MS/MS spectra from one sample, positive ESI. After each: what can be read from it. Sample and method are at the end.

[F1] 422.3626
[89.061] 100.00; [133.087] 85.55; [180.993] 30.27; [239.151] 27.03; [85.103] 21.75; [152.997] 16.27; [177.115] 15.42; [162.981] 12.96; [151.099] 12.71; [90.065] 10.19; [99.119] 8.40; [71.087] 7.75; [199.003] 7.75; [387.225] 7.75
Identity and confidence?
Small ions: 89.061 C4H9O2+, 71.087 C5H11+. Possible markers: 89.061 (polyethylene glycol unit). No formula scored well. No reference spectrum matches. Elutes at 7.7 min.

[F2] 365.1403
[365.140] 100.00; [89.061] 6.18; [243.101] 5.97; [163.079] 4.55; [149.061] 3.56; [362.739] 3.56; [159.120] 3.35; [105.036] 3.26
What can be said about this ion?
C20H22NaO5+; most likely C20H22O5 as [M+Na]+. No structure assigned. Likely class: Benzene and substituted derivatives. A better scan would help confirm this. Elutes at 7.7 min.
Annotated peaks: 365.140 C20H22NaO5+ precursor | 149.061 C9H9O2+
Candidates for C20H22O5 [M+Na]+, with the chance of each: Di(propylene glycol) dibenzoate, CC(COCC(C)OC(=O)c1ccccc1)OC(=O)c1ccccc1, p=0.23 | 2-(2-benzoyloxypropoxy)propyl benzoate, CC(COC(=O)c1ccccc1)OCC(C)OC(=O)c1ccccc1, p=0.16 | 3-(3-benzoyloxypropoxy)propyl benzoate, O=C(OCCCOCCCOC(=O)c1ccccc1)c1ccccc1, p=0.12 | 2-(1-benzoyloxypropan-2-yloxy)propyl benzoate, CC(COC(=O)c1ccccc1)OC(C)COC(=O)c1ccccc1, p=0.05 | other, p=0.44

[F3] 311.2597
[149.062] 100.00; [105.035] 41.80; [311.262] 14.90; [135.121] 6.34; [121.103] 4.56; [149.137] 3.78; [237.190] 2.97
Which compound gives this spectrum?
Formula candidates: C19H35O3+ (score 0.63, explains 75%). If C19H35O3+: assigned ions: 121.103 C9H13+, 105.035 C7H5O+. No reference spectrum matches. Elutes at 7.7 min.

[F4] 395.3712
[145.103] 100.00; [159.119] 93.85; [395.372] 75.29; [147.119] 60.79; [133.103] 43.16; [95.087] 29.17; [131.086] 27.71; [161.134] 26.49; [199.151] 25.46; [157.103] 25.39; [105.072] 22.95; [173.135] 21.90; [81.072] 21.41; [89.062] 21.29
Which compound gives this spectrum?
C29H47+; most likely C29H50O2 as [M+H-2H2O]+. No structure assigned. Likely class: Steroids and steroid derivatives. Elutes at 7.8 min.
Annotated peaks: 395.372 C29H47+ precursor | 199.151 C15H19+ loss of C14H28 | 161.134 C12H17+ | 157.103 C12H13+ | 147.119 C11H15+ | 145.103 C11H13+ | 133.103 C10H13+ | 131.086 C10H11+ | 105.072 C8H9+ | 95.087 C7H11+ | 81.072 C6H9+

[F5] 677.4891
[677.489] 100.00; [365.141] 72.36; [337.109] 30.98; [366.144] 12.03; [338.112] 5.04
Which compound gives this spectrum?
Best ion formula, uncertain: C34H70NaO11+. Another ion of the same compound would help confirm this. Elutes at 7.8 min.

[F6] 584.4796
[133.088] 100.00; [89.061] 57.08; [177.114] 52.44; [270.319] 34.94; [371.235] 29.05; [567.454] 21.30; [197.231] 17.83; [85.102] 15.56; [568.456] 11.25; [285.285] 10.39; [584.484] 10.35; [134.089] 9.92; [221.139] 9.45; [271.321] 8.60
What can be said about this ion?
Best ion formula, uncertain: C30H66NO9+. A better scan would help confirm this. Elutes at 7.9 min.
Annotated peaks: 567.454 C30H63O9+ loss of NH3 | 221.139 C10H21O5+ | 133.088 C6H13O3+ | 89.061 C4H9O2+ | 85.102 C6H13+

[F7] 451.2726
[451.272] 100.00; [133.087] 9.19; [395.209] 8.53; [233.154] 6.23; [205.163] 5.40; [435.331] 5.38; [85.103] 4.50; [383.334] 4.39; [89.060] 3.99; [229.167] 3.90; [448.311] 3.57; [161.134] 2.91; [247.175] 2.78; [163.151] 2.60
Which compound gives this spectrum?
Best ion formula, uncertain: C23H40NaO7+. Another ion of the same compound would help confirm this. Elutes at 7.9 min.
Annotated peaks: 451.272 C23H40NaO7+ precursor | 395.209 C19H32NaO7+ loss of C4H8 | 161.134 C12H17+ | 133.087 C6H13O3+ | 89.060 C4H9O2+ | 85.103 C6H13+

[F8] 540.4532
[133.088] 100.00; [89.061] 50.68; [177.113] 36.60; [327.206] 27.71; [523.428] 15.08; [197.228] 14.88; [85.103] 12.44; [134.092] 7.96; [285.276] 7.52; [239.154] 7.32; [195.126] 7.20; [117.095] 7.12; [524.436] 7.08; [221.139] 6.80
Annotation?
Best ion formula, uncertain: C28H62NO8+. A better scan would help confirm this. Elutes at 7.9 min.
Annotated peaks: 327.206 C14H31O8+ | 285.276 C18H37O2+ | 197.228 C14H29+ | 85.103 C6H13+
Candidates for C28H58O8 [M+NH4]+, with the chance of each: CCCCCCCCCCCCCCOCCOCCOCCOCCOCCOCCOCCO, p=0.30 | other, p=0.70

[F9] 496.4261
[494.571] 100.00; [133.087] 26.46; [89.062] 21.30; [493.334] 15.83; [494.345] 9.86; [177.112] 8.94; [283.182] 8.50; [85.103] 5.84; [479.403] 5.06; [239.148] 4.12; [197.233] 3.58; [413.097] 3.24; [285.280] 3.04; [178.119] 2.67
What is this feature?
Best ion formula, uncertain: C26H58NO7+. A better scan would help confirm this. Much of the strong signal is not assigned to this ion. Elutes at 7.9 min.

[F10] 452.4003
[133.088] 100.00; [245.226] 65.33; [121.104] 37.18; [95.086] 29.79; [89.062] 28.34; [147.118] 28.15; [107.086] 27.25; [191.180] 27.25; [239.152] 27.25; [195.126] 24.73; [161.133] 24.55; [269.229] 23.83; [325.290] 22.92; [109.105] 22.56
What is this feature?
C24H54NO6+; most likely C24H50O6 as [M+NH4]+. No structure assigned. A better scan would help confirm this. Elutes at 7.9 min.
Annotated peaks: 245.226 C18H29+ | 191.180 C14H23+ | 161.133 C12H17+ | 147.118 C11H15+ | 107.086 C8H11+ | 95.086 C7H11+
Candidates for C24H50O6 [M+NH4]+, with the chance of each: CCCCCCCCCCCCCCOCCOCCOCCOCCOCCO, p=0.44 | other, p=0.56

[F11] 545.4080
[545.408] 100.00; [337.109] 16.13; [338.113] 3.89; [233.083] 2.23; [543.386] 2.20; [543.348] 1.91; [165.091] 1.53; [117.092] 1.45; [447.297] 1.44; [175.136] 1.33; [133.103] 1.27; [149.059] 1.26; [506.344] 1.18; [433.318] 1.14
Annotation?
Best ion formula, uncertain: C28H58NaO8+. Another ion of the same compound would help confirm this. Elutes at 7.9 min.

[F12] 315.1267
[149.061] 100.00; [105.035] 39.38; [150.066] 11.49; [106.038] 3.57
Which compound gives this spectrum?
Likely Diethylene glycol dibenzoate, O=C(OCCOCCOC(=O)c1ccccc1)c1ccccc1 or a close isomer (C18H18O5, [M+H]+). Elutes at 8.0 min.
Annotated peaks: 149.061 C9H9O2+ loss of C9H10O3 | 105.035 C7H5O+
Candidates for C18H18O5 [M+H]+, with the chance of each: Diethylene glycol dibenzoate, O=C(OCCOCCOC(=O)c1ccccc1)c1ccccc1, p=0.45 | other, p=0.55

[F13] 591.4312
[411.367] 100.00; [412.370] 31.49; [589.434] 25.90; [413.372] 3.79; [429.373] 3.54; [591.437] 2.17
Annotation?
C35H59O7+; most likely C35H58O7 as [M+H]+. No structure assigned. A better scan would help confirm this. Elutes at 8.0 min.
Annotated peaks: 411.367 C29H47O+ loss of C6H12O6
Candidates for C35H58O7 [M+H]+, with the chance of each: CCC(CCC(C)C1CCC2C3C(=O)C=C4CC(OC5OC(CO)C(O)C(O)C5O)CCC4(C)C3CCC12C)C(C)C, p=0.38 | other, p=0.62

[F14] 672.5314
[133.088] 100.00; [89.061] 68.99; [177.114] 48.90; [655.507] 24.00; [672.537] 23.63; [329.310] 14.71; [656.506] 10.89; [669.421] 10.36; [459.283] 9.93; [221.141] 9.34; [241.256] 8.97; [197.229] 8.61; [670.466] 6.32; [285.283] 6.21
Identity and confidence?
C34H74NO11+; most likely C34H70O11 as [M+NH4]+. No structure assigned. Likely class: Organooxygen compounds. A better scan would help confirm this. Elutes at 8.0 min.
Annotated peaks: 655.507 C34H71O11+ loss of NH3 | 459.283 C20H43O11+ | 285.283 C18H37O2+ | 197.229 C14H29+ | 177.114 C8H17O4+ | 133.088 C6H13O3+ | 89.061 C4H9O2+
Candidates for C34H70O11 [M+NH4]+, with the chance of each: CCCCCCCCCCCCCCOCCOCCOCCOCCOCCOCCOCCOCCOCCOCCO, p=0.40 | other, p=0.60

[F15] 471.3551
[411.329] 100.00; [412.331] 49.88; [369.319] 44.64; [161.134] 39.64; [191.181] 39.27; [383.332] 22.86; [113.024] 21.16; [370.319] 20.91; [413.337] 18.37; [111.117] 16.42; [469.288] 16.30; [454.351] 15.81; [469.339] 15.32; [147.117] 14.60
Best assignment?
Best ion formula, uncertain: C29H47N2O3+. A better scan would help confirm this. Elutes at 8.1 min.
Annotated peaks: 411.329 C28H43O2+ loss of CH4N2O | 369.319 C26H41O+ loss of C3H6N2O2 | 191.181 C14H23+ | 161.134 C12H17+ | 147.117 C11H15+ | 113.024 C5H5O3+ | 111.117 C8H15+

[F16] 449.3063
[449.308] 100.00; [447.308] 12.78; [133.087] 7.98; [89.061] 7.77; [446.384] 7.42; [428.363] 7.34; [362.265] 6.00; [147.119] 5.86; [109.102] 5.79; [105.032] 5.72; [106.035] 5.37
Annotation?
Best ion formula, uncertain: C28H42NaO3+. Another ion of the same compound would help confirm this. Elutes at 8.1 min.
Annotated peaks: 449.308 C28H42NaO3+ precursor | 147.119 C11H15+ | 109.102 C8H13+

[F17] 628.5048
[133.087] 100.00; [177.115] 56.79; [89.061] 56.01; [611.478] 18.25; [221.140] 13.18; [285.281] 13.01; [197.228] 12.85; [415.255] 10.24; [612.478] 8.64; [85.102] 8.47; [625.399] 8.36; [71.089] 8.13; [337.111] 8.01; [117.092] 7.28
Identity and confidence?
Best ion formula, uncertain: C32H70NO10+. A better scan would help confirm this. Elutes at 8.1 min.
Annotated peaks: 611.478 C32H67O10+ loss of NH3 | 415.255 C18H39O10+ | 285.281 C18H37O2+ | 221.140 C10H21O5+ | 197.228 C14H29+ | 133.087 C6H13O3+ | 117.092 C6H13O2+ | 89.061 C4H9O2+ | 85.102 C6H13+

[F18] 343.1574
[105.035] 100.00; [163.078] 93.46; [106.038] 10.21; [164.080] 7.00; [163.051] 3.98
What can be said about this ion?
Tentatively Di(propylene glycol) dibenzoate, CC(COCC(C)OC(=O)c1ccccc1)OC(=O)c1ccccc1 (C20H22O5, [M+H]+). Likely class: Benzene and substituted derivatives. Elutes at 8.1 min.
Annotated peaks: 163.078 C10H11O2+ loss of C10H12O3 | 105.035 C7H5O+
Candidates for C20H22O5 [M+H]+, with the chance of each: Di(propylene glycol) dibenzoate, CC(COCC(C)OC(=O)c1ccccc1)OC(=O)c1ccccc1, p=0.61 | 2-(2-benzoyloxypropoxy)propyl benzoate, CC(COC(=O)c1ccccc1)OCC(C)OC(=O)c1ccccc1, p=0.11 | 3-(3-benzoyloxypropoxy)propyl benzoate, O=C(OCCCOCCCOC(=O)c1ccccc1)c1ccccc1, p=0.10 | 2-(1-benzoyloxypropan-2-yloxy)propyl benzoate, CC(COC(=O)c1ccccc1)OC(C)COC(=O)c1ccccc1, p=0.09 | other, p=0.09

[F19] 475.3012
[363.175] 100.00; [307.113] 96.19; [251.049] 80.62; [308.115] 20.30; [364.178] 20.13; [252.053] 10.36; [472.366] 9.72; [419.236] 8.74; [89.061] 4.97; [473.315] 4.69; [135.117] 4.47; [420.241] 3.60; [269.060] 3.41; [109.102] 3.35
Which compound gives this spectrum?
C28H44O4P+; most likely C28H43O4P as [M+H]+. No structure assigned. Likely class: Organic phosphoric acids and derivatives. Elutes at 8.1 min.
Annotated peaks: 419.236 C24H36O4P+ loss of C4H8 | 363.175 C20H28O4P+ loss of C8H16 | 307.113 C16H20O4P+ loss of C12H24 | 135.117 C10H15+
Candidates for C28H43O4P [M+H]+, with the chance of each: bis(2,4-ditert-butylphenyl) hydrogen phosphate, CC(C)(C)c1ccc(OP(=O)(O)Oc2ccc(C(C)(C)C)cc2C(C)(C)C)c(C(C)(C)C)c1, p=0.30 | bis(2,6-ditert-butylphenyl) hydrogen phosphate, CC(C)(C)c1cccc(C(C)(C)C)c1OP(=O)(O)Oc1c(C(C)(C)C)cccc1C(C)(C)C, p=0.07 | CC(C)(C)CC(C)(C)c1ccc(OP(=O)(O)Oc2ccc(C(C)(C)CC(C)(C)C)cc2)cc1, p=0.04 | bis(3,5-ditert-butylphenyl) hydrogen phosphate, CC(C)(C)c1cc(OP(=O)(O)Oc2cc(C(C)(C)C)cc(C(C)(C)C)c2)cc(C(C)(C)C)c1, p=0.03 | other, p=0.56

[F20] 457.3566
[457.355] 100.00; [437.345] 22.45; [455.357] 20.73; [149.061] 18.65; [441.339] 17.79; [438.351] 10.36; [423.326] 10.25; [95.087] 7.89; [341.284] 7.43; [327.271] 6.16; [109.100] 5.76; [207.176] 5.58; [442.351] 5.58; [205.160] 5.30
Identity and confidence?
Best ion formula, uncertain: C30H47O3+. The selected precursor is its M+2 isotope peak. Elutes at 8.2 min.

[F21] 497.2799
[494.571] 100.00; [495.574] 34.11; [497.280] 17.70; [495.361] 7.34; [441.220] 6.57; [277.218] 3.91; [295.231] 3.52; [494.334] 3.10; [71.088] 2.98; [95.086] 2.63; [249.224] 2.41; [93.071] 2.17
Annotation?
Best ion formula, uncertain: C24H41N4O5S+. A better scan would help confirm this. Much of the strong signal is not assigned to this ion. Elutes at 8.2 min.

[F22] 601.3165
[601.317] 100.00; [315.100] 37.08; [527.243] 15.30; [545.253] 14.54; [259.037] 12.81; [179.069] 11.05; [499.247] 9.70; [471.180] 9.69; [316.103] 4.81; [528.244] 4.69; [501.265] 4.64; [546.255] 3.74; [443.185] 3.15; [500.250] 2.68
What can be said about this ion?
C28H51NaO10P+; most likely C28H51O10P as [M+Na]+. No structure assigned. A better scan would help confirm this. Elutes at 8.2 min.
Annotated peaks: 601.317 C28H51NaO10P+ precursor | 545.253 C24H43NaO10P+ loss of C4H8 | 527.243 C24H41NaO9P+ loss of C4H10O | 471.180 C20H33NaO9P+ loss of C8H18O

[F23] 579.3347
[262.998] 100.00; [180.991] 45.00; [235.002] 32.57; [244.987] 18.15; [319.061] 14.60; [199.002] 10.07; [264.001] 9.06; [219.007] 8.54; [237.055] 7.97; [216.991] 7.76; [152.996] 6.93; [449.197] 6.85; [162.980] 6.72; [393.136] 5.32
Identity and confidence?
Best ion formula, uncertain: C28H52O10P+. A better scan would help confirm this. Elutes at 8.3 min.

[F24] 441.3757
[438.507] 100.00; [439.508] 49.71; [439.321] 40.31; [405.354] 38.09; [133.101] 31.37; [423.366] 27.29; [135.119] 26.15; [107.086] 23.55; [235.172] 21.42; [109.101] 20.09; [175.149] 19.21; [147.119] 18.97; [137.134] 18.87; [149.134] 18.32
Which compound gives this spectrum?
Ion formula C30H49O2+; adduct and structure open. A better scan would help confirm this. Elutes at 8.4 min.
Annotated peaks: 423.366 C30H47O+ loss of H2O | 405.354 C30H45+ loss of 2 H2O | 235.172 C15H23O2+ | 175.149 C13H19+ | 149.134 C11H17+ | 147.119 C11H15+ | 137.134 C10H17+ | 135.119 C10H15+ | 133.101 C10H13+ | 109.101 C8H13+ | 107.086 C8H11+
Candidates for C30H52O4 [M+H-2H2O]+, with the chance of each: Protopanaxatriol, CC(C)=CCCC(C)(O)C1CCC2(C)C1C(O)CC1C3(C)CCC(O)C(C)(C)C3C(O)CC12C, p=0.30 | other, p=0.70

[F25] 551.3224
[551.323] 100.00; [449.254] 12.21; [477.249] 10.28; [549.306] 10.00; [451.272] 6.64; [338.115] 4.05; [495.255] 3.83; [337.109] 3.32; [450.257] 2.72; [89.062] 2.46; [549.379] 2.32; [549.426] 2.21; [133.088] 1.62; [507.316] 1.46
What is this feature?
Best ion formula, uncertain: C33H44FN2O4+. A better scan would help confirm this. Elutes at 8.4 min.
Annotated peaks: 551.323 C33H44FN2O4+ precursor | 477.249 C30H34FO4+ loss of C3H10N2
Candidates for C33H43FN2O4 [M+H]+, with the chance of each: Cc1nc2c(cc(C3CCC(C)(C)CC3)n2C)c(-c2cc(F)c3c(c2C)CCCO3)c1C(OC(C)(C)C)C(=O)O, p=0.27 | other, p=0.73

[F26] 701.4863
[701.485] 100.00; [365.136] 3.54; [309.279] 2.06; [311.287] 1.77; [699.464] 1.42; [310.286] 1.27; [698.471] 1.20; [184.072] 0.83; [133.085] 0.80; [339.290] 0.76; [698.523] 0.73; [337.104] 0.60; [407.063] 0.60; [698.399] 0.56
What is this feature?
Best ion formula, uncertain: C36H70NaO11+. A better scan would help confirm this. Elutes at 8.5 min.

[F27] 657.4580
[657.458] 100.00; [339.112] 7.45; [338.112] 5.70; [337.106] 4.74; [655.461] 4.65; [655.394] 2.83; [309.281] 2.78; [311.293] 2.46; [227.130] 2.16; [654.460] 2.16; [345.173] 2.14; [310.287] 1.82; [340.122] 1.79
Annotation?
Ion formula C34H66NaO10+; adduct and structure open. Another ion of the same compound would help confirm this. Elutes at 8.5 min.

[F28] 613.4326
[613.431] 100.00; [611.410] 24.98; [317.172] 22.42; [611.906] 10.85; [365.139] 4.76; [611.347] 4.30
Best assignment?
Best ion formula, uncertain: C32H62NaO9+. Another ion of the same compound would help confirm this. Elutes at 8.6 min.

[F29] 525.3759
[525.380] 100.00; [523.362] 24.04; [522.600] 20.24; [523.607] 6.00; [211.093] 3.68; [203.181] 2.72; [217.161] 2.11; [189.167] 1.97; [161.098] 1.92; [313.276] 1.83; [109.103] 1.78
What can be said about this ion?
Ion formula C28H54NaO7+; adduct and structure open. A better scan would help confirm this. Elutes at 8.6 min.

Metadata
Sample origin: Homo sapiens
Mass spectrometer: maXis
Preparation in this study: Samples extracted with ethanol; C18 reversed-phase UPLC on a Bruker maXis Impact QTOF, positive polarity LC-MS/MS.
Method: C18 RP-UPLC maXis Impact positive mode
Clinical group: healthy late preterm infant
Material: oral cavity swab
Accession: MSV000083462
